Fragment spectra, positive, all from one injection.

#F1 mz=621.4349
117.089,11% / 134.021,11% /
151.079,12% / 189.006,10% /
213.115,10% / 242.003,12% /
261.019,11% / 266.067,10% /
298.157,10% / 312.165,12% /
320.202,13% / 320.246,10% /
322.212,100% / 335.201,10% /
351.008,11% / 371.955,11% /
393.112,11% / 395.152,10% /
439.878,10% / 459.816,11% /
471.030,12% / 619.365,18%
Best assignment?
Tentative composition C40H58N2NaO2+. Another ion of the same compound would help confirm this. Retention 425 s.

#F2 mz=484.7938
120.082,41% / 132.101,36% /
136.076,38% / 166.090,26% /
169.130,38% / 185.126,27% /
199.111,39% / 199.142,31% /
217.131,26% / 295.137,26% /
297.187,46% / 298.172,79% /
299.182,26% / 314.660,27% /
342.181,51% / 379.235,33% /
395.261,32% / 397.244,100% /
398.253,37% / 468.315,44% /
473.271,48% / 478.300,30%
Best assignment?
Low-mass fragments fit 136.076 C8H10NO+. Retention 275 s.

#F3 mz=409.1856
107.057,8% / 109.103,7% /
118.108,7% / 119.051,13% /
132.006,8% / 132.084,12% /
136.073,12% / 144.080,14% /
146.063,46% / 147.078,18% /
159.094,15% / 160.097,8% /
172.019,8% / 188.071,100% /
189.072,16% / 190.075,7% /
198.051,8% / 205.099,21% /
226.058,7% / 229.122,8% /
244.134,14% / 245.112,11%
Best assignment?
C22H25N4O4+; most likely C22H24N4O4 as [M+H]+. No structure assigned. Retention 148 s.
Peak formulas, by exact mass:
244.134 C15H18NO2+
229.122 C15H17O2+
205.099 C16H13+
198.051 C7H8N3O4+
188.071 C11H10NO2+
160.097 C7H14NO3+
144.080 C10H10N+

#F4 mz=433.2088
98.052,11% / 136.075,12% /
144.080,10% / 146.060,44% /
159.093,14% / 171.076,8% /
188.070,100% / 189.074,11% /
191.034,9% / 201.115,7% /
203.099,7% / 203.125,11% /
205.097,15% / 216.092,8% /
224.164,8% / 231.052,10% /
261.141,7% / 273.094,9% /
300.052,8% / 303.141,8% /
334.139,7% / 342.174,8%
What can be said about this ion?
Tentative composition C21H29N4O6+. This scan alone may not settle the call. Retention 140 s.
Peak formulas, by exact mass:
334.139 C16H20N3O5+ loss of C5H9NO
261.141 C11H21N2O5+
224.164 C13H22NO2+
205.097 C11H13N2O2+
188.070 C11H10NO2+
171.076 C7H11N2O3+
146.060 C9H8NO+
144.080 C10H10N+
136.075 C8H10NO+

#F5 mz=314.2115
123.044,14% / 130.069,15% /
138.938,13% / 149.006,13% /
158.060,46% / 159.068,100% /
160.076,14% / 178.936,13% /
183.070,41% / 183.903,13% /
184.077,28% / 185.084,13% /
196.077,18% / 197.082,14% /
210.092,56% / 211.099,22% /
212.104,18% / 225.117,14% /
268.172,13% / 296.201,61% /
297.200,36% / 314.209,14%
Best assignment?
C20H28NO2+; most likely C20H27NO2 as [M+H]+. No structure assigned. Retention 343 s.

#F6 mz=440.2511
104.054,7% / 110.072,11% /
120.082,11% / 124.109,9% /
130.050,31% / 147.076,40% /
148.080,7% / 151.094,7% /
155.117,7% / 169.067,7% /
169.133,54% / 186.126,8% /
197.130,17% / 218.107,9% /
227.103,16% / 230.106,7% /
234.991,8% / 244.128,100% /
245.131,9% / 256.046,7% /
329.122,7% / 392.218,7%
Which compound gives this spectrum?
Low-mass fragments fit 130.050 C5H8NO3+. Retention 65 s.

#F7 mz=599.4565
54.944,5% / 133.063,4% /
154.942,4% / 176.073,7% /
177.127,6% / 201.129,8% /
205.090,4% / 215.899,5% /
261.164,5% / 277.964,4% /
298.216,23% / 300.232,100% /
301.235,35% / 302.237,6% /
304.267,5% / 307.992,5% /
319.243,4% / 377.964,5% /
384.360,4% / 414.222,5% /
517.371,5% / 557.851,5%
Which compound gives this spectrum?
Tentative composition C40H59N2O2+. Another ion of the same compound would help confirm this. Retention 424 s.
Peak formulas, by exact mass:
384.360 C27H46N+
319.243 C24H31+
300.232 C20H30NO+
298.216 C20H28NO+
261.164 C20H21+
177.127 C12H17O+
133.063 C9H9O+

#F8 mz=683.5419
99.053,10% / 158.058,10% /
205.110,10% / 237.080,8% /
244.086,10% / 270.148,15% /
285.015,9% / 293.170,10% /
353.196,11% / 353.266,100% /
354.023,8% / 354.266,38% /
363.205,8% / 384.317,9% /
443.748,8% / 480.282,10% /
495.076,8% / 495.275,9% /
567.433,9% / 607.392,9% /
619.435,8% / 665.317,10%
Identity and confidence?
Tentative composition C38H76NaO8+. This scan alone may not settle the call. Retention 499 s.

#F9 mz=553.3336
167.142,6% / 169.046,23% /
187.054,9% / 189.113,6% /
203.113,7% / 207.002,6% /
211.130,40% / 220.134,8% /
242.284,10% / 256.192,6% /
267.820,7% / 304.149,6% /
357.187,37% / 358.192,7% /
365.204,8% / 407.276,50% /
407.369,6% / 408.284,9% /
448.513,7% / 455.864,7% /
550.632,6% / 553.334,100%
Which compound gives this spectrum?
C28H50NaO9+; most likely C28H50O9 as [M+Na]+. No structure assigned. Class: Fatty Acyls. This scan alone may not settle the call. Retention 469 s.
Peak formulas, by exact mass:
553.334 precursor
407.276 C22H40NaO5+
211.130 C10H20NaO3+
189.113 C9H17O4+
169.046 C6H10NaO4+
167.142 C11H19O+
Candidates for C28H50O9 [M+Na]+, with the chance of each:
CCCCCCC=CCC(CC(=O)OC(CCCCCCC)CC(=O)O)OC1OC(C)C(O)C(O)C1O, p=0.11
CCCCCCCC=CC(CC(=O)O)OC(=O)CC(CCCCCCC)OC1OC(C)C(O)C(O)C1O (in silico), p=0.10
something else, p=0.79

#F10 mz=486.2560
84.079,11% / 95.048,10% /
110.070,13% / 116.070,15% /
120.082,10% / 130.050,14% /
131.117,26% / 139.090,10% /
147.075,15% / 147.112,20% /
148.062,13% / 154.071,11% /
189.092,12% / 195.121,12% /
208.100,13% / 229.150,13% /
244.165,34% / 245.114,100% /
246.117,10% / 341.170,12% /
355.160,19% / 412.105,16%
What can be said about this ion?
Low-mass fragments fit 116.070 C5H10NO2+, 84.079 C5H10N+. Retention 155 s.

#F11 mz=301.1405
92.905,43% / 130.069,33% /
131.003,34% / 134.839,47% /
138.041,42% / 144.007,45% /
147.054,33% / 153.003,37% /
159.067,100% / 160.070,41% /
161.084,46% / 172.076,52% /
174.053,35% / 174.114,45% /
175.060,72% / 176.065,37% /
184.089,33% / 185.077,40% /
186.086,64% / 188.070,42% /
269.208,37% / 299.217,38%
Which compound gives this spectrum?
Tentative composition C16H22NaO4+. Another ion of the same compound would help confirm this. Some main peaks are unassigned, so the spectrum may be mixed. Retention 440 s.

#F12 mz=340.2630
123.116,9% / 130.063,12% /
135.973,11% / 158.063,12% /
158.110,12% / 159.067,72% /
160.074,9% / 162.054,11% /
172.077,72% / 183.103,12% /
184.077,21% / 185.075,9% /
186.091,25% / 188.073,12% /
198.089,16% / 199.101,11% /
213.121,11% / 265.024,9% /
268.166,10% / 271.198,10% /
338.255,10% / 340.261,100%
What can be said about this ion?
C23H34NO+; most likely C23H33NO as [M+H]+. No structure assigned. Retention 464 s.

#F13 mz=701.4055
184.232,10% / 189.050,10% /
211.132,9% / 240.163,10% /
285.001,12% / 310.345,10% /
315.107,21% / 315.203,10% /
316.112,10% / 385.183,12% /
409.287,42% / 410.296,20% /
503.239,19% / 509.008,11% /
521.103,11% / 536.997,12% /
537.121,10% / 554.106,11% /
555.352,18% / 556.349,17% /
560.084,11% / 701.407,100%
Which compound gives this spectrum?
Ion formula C34H62NaO13+; adduct and structure open. This scan alone may not settle the call. Retention 453 s.

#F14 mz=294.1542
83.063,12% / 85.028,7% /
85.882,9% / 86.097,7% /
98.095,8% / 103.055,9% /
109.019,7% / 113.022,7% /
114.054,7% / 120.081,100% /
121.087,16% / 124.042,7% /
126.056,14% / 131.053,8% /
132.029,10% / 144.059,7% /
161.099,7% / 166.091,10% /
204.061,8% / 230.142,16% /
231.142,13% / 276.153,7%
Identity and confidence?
Low-mass fragments fit 120.081 C8H10N+, 103.055 C8H7+, 98.095 C6H12N+, 86.097 C5H12N+, 85.028 C4H5O2+. Retention 23 s.

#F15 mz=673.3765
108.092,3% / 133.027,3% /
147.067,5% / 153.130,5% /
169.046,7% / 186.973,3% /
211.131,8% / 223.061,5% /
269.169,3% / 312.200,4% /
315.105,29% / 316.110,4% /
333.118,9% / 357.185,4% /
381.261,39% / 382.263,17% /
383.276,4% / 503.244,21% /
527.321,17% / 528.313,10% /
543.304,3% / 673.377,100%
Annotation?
[M+Na]+ of C32H58O13; a weak lead is Rha-Rha-C10-C10, CCCCCCCC(CC(=O)O)OC(=O)CC(CCCCCCC)OC1OC(C)C(O)C(O)C1OC1OC(C)C(O)C(O)C1O or something close to it. Retention 414 s.
Peak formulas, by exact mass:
673.377 precursor
543.304 C24H47O13+
333.118 C14H21O9+
223.061 C11H11O5+
186.973 C2H3O10+
169.046 C6H10NaO4+
133.027 C6H6NaO2+
Candidates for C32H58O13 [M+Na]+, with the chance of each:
Rha-Rha-C10-C10, CCCCCCCC(CC(=O)O)OC(=O)CC(CCCCCCC)OC1OC(C)C(O)C(O)C1OC1OC(C)C(O)C(O)C1O, p=0.63
CCCCCCCC(CC(=O)O)OC(=O)CC(CCCCCCC)OC1OC(C)C(O)C(OC2OC(C)C(O)C(O)C2O)C1O, p=0.06
CCCCCCCC(CC(=O)O)OC(=O)CC(CCCCCCC)OC1(OC2OC(C)C(O)C(O)C2O)COC(C)C(O)C1O, p=0.05
CCCCCC(C)C(CC(=O)O)OC(=O)CC(OC1OC(C)C(O)C(O)C1OC1OC(C)C(O)C(O)C1O)C(C)CCCCC, p=0.04
something else, p=0.22

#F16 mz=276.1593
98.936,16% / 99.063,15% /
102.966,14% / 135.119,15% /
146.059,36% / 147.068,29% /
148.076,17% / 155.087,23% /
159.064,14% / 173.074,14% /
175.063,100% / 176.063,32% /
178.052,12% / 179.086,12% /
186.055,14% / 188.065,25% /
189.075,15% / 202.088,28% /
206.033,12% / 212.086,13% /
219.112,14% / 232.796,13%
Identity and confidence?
C16H22NO3+; most likely C16H21NO3 as [M+H]+. No structure assigned. Some main peaks are unassigned, so the spectrum may be mixed. Retention 370 s.

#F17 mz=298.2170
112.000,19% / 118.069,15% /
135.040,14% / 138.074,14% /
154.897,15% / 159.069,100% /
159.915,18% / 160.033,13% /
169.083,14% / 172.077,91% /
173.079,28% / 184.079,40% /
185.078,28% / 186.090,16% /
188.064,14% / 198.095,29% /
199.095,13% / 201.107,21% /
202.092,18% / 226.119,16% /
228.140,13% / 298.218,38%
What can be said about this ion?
C20H28NO+; most likely C20H27NO as [M+H]+. No structure assigned. Some main peaks are unassigned, so the spectrum may be mixed. Retention 440 s.

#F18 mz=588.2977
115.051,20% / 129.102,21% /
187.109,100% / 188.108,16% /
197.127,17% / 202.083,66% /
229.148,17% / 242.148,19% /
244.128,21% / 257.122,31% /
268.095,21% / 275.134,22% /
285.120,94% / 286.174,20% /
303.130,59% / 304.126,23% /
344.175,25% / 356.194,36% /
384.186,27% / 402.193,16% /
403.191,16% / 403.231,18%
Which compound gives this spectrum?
C24H42N7O10+; most likely C24H41N7O10 as [M+H]+. No structure assigned. This scan alone may not settle the call. Retention 158 s.
Peak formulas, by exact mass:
403.191 C15H27N6O7+
356.194 C15H26N5O5+
344.175 C10H26N5O8+
275.134 C10H19N4O5+
242.148 C11H20N3O3+
197.127 C10H17N2O2+
188.108 C12H14NO+
129.102 C6H13N2O+
115.051 C4H7N2O2+

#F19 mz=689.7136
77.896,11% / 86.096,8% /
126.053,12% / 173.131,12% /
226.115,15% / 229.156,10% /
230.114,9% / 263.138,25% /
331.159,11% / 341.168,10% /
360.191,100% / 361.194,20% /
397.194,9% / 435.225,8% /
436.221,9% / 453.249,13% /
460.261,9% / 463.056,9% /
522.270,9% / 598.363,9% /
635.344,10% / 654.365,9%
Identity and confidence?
Low-mass fragments fit 86.096 C5H12N+. Retention 276 s.

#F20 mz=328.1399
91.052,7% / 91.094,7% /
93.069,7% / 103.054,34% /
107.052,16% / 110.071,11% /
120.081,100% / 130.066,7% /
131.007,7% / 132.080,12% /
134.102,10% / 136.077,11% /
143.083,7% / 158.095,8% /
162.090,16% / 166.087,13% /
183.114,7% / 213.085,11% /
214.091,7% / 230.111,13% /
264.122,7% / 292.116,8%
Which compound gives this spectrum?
Tentative composition C15H22NO7+. Retention 45 s.
Peak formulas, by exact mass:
292.116 C15H18NO5+ loss of 2 H2O
264.122 C14H18NO4+ loss of CH2O2 + H2O
214.091 C6H16NO7+
166.087 C9H12NO2+
162.090 C10H12NO+
158.095 C11H12N+
132.080 C9H10N+
120.081 C8H10N+
103.054 C8H7+
93.069 C7H9+

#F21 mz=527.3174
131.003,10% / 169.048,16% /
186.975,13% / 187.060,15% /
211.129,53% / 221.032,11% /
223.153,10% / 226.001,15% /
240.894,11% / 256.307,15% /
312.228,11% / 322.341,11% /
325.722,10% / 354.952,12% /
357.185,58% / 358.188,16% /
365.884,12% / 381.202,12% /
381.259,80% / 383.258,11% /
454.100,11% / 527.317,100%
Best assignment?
[M+Na]+ of C26H48O9; a weak lead is Rha-C10-C10, CCCCCCCC(CC(=O)O)OC(=O)CC(CCCCCCC)OC1OC(C)C(O)C(O)C1O or something close to it. Retention 443 s.
Peak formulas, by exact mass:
527.317 precursor
383.258 C25H35O3+
381.259 C20H38NaO5+
357.185 C16H30NaO7+
223.153 C10H23O5+
211.129 C10H20NaO3+
187.060 C8H11O5+
169.048 C8H9O4+
Candidates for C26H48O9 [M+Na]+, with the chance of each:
Rha-C10-C10, CCCCCCCC(CC(=O)O)OC(=O)CC(CCCCCCC)OC1OC(C)C(O)C(O)C1O, p=0.52
CC1OC(OCCCCCCCCCC(=O)OCCCCCCCCCC(=O)O)C(O)C(O)C1O, p=0.08
something else, p=0.40

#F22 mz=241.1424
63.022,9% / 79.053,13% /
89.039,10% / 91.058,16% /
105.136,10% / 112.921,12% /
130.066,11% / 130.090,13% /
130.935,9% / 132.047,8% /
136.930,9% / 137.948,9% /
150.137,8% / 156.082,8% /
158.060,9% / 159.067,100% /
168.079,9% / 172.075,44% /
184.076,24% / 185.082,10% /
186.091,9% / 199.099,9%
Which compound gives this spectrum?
Unknown. Retention 345 s.

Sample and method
Organism listed for the study: Homo sapiens
Mass spectrometer: maXis
Preparation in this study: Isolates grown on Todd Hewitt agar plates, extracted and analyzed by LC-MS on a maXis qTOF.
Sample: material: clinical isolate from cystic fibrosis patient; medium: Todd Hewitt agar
Data set: CF Strains Todd Hewitt Agar
Repository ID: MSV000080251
